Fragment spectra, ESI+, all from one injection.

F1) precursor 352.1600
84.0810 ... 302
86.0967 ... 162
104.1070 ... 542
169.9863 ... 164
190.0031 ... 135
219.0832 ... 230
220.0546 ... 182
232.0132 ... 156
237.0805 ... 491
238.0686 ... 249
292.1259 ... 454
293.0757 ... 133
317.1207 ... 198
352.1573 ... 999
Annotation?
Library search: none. Formula: undetermined. Small ions: 104.1070 C5H14NO+, 86.0967 C5H12N+, 84.0810 C5H10N+. Possible markers: 104.1070 (choline), 86.0967 (leucine or isoleucine immonium), 84.0810 (lysine or pipecolate immonium). It comes off at 14 s.

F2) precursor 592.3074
70.0655 ... 198 <C4H8N+>
72.0811 ... 217 <C4H10N+>
84.0447 ... 107 <C4H6NO+>
84.0812 ... 228 <C5H10N+>
86.0966 ... 944 <C5H12N+>
102.0551 ... 120 <C4H8NO2+>
104.0532 ... 111
110.0714 ... 999 <C5H8N3+>
129.1023 ... 364 <C6H13N2O+>
147.1131 ... 108 <C6H15N2O2+>
156.0771 ... 499 <C6H10N3O2+>
201.1239 ... 204 <C9H17N2O3+>
275.1247 ... 414
278.1532 ... 98
Identity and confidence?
Ion C25H43N7NaO8+, likely [M+Na]+ of C25H43N7O8; structure open. This ion alone may not settle the call. (p = 0.72). It comes off at 38 s.

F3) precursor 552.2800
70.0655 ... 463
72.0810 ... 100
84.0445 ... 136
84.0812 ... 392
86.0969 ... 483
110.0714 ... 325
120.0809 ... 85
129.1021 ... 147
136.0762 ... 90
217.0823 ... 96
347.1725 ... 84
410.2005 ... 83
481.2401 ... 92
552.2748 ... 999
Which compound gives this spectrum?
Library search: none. Formula: undetermined. Small ions: 136.0762 C8H10NO+, 120.0809 C8H10N+, 110.0714 C5H8N3+, 86.0969 C5H12N+, 84.0812 C5H10N+, 84.0445 C4H6NO+, 72.0810 C4H10N+, 70.0655 C4H8N+. Possible markers: 136.0762 (tyrosine immonium), 120.0809 (phenylalanine immonium), 110.0714 (histidine immonium). It comes off at 44 s.

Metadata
Organism: Mus musculus
Acquired on: Q Exactive
Run details: material: colon; method: reverse phase C18, positive ESI, Q Exactive; extract: methanol-water (1:1)
Project: ABX 3D Mouse Plates 1-16
MassIVE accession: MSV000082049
